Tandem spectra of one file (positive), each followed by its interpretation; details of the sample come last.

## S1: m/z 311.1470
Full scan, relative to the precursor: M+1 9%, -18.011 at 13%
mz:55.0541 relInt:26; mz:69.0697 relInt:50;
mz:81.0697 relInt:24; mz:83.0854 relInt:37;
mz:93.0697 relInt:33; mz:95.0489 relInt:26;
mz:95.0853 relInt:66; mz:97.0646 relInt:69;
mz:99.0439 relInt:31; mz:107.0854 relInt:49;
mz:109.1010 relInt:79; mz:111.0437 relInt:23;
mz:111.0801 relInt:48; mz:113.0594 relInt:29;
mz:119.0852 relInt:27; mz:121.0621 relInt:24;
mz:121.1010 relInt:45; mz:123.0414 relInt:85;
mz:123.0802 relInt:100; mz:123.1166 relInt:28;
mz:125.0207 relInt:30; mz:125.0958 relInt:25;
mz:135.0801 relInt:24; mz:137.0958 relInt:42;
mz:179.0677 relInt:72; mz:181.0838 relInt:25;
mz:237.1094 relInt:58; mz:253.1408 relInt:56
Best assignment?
Ion C14H24NaO6+, likely [M+Na]+ of C14H24O6; structure open. This scan alone may not settle the call. tR 16.6 min. Energy setting: 35.

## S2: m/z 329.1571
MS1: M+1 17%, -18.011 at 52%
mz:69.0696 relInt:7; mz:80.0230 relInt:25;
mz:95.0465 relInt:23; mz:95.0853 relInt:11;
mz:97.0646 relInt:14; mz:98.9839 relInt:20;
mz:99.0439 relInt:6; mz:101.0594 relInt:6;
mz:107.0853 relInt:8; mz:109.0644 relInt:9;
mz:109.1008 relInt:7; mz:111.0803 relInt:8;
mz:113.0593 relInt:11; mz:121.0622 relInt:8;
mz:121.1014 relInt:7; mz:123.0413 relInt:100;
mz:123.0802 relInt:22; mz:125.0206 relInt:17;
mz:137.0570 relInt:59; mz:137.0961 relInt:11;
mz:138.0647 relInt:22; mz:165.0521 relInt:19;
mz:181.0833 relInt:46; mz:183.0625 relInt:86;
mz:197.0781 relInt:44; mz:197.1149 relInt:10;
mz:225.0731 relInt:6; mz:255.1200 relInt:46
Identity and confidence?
Ion C14H26NaO7+, likely [M+Na]+ of C14H26O7; structure open. tR 16.6 min. Energy setting: 35.

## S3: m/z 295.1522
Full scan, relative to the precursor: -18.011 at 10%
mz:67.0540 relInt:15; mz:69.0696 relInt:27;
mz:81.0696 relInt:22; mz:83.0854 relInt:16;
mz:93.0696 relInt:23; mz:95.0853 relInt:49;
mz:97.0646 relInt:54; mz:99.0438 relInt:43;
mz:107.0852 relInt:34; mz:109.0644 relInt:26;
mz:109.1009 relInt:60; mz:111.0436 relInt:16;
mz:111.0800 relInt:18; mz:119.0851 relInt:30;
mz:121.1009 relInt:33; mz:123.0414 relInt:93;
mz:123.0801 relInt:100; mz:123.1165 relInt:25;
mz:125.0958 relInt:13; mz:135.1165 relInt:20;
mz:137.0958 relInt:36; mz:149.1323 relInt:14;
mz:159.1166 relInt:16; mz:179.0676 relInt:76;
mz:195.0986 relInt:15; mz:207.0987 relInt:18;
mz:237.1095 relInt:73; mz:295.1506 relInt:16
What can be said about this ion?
Ion C14H24NaO5+, likely [M+Na]+ of C14H24O5; structure open. This scan alone may not settle the call. tR 16.5 min. Energy setting: 35.

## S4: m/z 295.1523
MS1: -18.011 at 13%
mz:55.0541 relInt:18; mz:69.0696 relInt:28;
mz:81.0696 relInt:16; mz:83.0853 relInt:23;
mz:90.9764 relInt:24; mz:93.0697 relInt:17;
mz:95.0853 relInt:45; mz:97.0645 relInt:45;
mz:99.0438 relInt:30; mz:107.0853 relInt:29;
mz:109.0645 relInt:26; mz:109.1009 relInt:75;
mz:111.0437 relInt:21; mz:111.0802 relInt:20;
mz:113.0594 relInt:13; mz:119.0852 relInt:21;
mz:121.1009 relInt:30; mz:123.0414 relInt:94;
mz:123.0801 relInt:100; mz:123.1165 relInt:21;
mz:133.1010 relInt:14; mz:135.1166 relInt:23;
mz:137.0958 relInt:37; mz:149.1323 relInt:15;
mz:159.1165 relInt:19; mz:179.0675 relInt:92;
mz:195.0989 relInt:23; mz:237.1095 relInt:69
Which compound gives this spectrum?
Ion formula probably C14H24NaO5+. Another ion of the same compound would help confirm this. tR 16.6 min. Energy setting: 35.

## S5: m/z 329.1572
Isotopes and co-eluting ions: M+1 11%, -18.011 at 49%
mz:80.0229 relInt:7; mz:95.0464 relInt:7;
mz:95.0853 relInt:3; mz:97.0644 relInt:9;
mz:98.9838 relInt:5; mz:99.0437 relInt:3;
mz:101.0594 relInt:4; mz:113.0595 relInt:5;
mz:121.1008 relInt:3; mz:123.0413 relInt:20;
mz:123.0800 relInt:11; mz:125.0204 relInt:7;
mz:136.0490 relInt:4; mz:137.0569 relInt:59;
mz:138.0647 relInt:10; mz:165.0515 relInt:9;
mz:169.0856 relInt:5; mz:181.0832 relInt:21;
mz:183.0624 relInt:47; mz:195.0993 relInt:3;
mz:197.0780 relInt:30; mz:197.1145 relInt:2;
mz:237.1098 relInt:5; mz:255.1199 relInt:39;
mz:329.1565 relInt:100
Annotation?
Ion formula probably C14H26NaO7+. Another ion of the same compound would help confirm this. tR 16.5 min. Energy setting: 20.

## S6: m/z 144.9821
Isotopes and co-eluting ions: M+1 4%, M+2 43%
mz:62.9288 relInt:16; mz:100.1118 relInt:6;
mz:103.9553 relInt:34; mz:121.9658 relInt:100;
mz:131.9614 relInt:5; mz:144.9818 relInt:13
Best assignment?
Reads as inorganic or metal-containing ion. tR 16.5 min. Energy setting: 20.

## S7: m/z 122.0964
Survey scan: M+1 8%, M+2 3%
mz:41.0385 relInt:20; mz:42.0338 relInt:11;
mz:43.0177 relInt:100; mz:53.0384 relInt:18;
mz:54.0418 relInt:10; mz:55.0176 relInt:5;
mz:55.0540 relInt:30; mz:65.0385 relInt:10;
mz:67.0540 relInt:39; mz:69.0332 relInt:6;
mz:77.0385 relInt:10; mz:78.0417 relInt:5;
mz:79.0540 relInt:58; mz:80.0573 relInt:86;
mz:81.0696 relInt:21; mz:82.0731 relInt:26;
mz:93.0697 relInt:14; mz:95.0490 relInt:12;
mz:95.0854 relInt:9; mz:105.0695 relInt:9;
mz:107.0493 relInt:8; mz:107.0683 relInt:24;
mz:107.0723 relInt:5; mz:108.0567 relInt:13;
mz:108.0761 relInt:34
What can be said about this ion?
Ion formula probably C8H12N+. Much of the strong signal is not assigned to this ion. tR 16.6 min. Energy setting: 45.

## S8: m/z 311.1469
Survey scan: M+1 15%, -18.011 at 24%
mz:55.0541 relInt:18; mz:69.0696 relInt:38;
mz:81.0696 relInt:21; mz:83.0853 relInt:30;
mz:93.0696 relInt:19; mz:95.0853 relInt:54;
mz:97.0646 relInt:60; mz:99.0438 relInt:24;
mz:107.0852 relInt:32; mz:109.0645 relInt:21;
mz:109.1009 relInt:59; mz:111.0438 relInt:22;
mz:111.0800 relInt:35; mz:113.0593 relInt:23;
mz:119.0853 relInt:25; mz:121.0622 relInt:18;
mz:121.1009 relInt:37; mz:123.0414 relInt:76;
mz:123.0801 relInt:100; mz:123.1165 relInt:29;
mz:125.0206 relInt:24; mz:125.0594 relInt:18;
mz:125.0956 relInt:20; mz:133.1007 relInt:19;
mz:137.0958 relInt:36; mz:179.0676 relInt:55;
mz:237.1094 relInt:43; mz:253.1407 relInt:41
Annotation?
Ion formula probably C14H24NaO6+. This scan alone may not settle the call. tR 16.5 min. Energy setting: 35.

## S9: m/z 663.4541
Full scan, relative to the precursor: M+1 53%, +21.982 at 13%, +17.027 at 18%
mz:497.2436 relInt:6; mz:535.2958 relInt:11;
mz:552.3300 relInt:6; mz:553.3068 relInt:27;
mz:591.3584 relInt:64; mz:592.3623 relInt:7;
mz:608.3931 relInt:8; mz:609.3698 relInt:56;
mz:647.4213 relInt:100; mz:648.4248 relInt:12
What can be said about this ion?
Likely Tris(2,4-di-tert-butylphenyl)phosphate, CC(C)(C)c1ccc(OP(=O)(Oc2ccc(C(C)(C)C)cc2C(C)(C)C)Oc2ccc(C(C)(C)C)cc2C(C)(C)C)c(C(C)(C)C)c1 (C42H63O4P, [M+H]+). Class: Organic phosphoric acids and derivatives. This scan alone may not settle the call. tR 16.5 min. Energy setting: 20.
Structure candidates for C42H63O4P [M+H]+, most likely first: 0.82 Tris(2,4-di-tert-butylphenyl)phosphate, CC(C)(C)c1ccc(OP(=O)(Oc2ccc(C(C)(C)C)cc2C(C)(C)C)Oc2ccc(C(C)(C)C)cc2C(C)(C)C)c(C(C)(C)C)c1 | 0.18 other

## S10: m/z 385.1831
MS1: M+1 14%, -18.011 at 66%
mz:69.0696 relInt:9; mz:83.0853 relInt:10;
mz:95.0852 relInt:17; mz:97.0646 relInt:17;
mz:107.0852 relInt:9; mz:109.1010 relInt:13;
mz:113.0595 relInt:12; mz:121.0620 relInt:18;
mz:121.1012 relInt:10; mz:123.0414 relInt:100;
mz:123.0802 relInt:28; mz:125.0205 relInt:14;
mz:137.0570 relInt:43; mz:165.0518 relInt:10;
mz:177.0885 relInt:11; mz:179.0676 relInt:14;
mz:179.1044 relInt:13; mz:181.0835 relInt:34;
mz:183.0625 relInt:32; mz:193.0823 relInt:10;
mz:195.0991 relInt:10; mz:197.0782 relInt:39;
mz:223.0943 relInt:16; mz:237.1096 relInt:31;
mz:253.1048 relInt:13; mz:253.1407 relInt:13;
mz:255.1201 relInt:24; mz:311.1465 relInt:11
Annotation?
Fragment formulas: 197.0782 C8H14NaO4+, 181.0835 C8H14NaO3+, 137.0570 C6H10NaO2+, 123.0414 C5H8NaO2+. Ion formula probably C17H30NaO8+. tR 16.5 min. Energy setting: 35.

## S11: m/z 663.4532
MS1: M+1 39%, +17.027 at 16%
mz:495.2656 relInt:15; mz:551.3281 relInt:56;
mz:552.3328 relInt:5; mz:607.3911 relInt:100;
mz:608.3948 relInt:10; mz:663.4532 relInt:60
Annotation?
Likely Tris(2,4-di-tert-butylphenyl)phosphate, CC(C)(C)c1ccc(OP(=O)(Oc2ccc(C(C)(C)C)cc2C(C)(C)C)Oc2ccc(C(C)(C)C)cc2C(C)(C)C)c(C(C)(C)C)c1 (C42H63O4P, [M+H]+). Class: Organic phosphoric acids and derivatives. tR 16.6 min. Energy setting: 20.
Structure candidates for C42H63O4P [M+H]+, most likely first: 0.78 Tris(2,4-di-tert-butylphenyl)phosphate, CC(C)(C)c1ccc(OP(=O)(Oc2ccc(C(C)(C)C)cc2C(C)(C)C)Oc2ccc(C(C)(C)C)cc2C(C)(C)C)c(C(C)(C)C)c1 | 0.22 other

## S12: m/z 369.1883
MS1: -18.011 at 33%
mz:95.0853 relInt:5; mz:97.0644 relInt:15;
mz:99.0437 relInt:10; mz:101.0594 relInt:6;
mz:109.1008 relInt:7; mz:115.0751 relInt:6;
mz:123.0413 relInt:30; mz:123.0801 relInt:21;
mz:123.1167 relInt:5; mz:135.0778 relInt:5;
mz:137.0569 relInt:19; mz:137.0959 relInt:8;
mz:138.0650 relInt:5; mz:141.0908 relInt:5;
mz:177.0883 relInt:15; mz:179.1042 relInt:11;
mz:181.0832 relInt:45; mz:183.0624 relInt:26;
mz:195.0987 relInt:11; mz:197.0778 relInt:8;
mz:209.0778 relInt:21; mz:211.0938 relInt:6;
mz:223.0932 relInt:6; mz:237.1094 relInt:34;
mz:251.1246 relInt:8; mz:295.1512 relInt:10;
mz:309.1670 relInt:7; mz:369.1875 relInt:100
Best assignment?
Ion C17H30NaO7+, likely [M+Na]+ of C17H30O7; structure open. tR 16.6 min. Energy setting: 20.

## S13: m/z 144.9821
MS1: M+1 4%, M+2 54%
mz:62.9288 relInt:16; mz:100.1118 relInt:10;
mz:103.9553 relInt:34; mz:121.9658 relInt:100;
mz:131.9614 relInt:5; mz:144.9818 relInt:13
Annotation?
Reads as inorganic or metal-containing ion. tR 16.6 min. Energy setting: 20.

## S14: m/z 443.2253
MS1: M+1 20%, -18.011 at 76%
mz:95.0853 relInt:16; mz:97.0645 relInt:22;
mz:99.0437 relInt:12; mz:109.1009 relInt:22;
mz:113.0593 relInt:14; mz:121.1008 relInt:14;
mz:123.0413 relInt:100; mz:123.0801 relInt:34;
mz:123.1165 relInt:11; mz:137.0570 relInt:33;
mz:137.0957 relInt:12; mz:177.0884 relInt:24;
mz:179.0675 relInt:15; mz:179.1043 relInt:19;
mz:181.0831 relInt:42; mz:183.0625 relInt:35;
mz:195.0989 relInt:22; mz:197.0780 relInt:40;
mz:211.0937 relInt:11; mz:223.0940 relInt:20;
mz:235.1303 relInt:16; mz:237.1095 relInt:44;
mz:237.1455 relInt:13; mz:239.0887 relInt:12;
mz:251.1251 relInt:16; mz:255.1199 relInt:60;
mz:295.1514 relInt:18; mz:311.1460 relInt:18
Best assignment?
Ion formula probably C20H36NaO9+. This scan alone may not settle the call. tR 16.6 min. Energy setting: 35.

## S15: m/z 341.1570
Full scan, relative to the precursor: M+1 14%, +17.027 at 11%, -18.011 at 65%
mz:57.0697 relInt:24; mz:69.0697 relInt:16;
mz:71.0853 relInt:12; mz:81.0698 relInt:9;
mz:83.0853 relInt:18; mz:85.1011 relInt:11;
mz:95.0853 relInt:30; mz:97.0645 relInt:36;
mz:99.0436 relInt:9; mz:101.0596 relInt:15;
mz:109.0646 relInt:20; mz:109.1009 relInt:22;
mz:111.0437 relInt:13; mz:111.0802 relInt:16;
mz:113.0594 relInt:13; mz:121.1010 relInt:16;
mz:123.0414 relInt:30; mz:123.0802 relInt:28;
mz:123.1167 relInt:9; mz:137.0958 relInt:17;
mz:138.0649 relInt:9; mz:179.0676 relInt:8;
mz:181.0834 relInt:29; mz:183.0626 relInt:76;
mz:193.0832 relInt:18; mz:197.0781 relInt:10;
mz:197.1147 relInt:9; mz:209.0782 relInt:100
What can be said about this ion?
Ion C15H26NaO7+, likely [M+Na]+ of C15H26O7; structure open. tR 16.6 min. Energy setting: 35.

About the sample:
Source: Homo sapiens
Acquired on: Thermo Orbitrap Fusion Lumos Tribrid
Study design: CAR-T cells generated from leukapheresis products of short-term responder leukemia patients were cultured with or without rapamycin to transiently inhibit mTOR. Metabolomics tested how mTOR inhibition changes the CAR-T cell metabolome.
Method: reversed-phase positive mode
Material: CAR-T cells
Treatment: untreated control
Health: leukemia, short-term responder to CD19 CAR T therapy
Sample: outcome: Short term responders
Project: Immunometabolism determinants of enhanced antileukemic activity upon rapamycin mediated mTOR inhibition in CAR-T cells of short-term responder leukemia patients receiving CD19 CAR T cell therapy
